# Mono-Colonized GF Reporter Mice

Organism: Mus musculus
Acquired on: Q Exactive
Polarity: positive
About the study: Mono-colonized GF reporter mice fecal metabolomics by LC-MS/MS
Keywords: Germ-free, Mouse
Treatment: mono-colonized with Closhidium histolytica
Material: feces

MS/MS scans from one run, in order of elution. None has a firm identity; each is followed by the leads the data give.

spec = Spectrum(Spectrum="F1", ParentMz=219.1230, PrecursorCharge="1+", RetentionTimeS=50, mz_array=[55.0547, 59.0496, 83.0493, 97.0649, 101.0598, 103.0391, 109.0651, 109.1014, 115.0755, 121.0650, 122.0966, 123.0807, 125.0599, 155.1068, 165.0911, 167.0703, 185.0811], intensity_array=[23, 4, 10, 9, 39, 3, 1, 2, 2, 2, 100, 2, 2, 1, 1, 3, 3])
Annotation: The ion is C10H19O5+. This ion alone may not settle the call. Some main peaks are unassigned, so the spectrum may be mixed.

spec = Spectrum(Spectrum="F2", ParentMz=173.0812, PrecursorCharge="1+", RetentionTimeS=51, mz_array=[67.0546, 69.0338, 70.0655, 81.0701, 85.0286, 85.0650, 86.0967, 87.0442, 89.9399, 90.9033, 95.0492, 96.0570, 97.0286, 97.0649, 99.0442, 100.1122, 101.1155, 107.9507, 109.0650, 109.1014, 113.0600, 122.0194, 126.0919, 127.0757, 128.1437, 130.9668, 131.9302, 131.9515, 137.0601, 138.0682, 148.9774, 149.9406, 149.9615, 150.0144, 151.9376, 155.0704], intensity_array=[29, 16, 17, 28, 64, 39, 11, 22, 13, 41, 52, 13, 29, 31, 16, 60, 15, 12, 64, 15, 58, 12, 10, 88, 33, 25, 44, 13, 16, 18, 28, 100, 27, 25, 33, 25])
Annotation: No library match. Formula: undetermined. Mass differences fit H2O to 155.0704, CH2O2 to 127.0757, C2H4O2 to 113.0600, CH2O2 + H2O to 109.0650. By mass alone: 127.0757 C7H11O2+, 109.0650 C7H9O+, 85.0286 C4H5O2+.

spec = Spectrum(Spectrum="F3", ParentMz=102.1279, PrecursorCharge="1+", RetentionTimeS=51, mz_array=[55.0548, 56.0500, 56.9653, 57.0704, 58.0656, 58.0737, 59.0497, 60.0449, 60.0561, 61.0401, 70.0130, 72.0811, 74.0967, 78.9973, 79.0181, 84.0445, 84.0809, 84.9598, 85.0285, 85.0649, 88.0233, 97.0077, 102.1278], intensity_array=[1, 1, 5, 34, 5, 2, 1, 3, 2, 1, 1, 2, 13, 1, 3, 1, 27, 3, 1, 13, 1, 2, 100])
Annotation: [M+H]+ of C6H15N; best candidate, uncertain: Triethylamine, CCN(CC)CC. Likely class: Organonitrogen compounds. (p = 0.69).
Structure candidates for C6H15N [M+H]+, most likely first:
  Triethylamine, CCN(CC)CC: 0.69
  N,N-dimethylbutylamine, CCCCN(C)C: 0.03
  none of these: 0.28
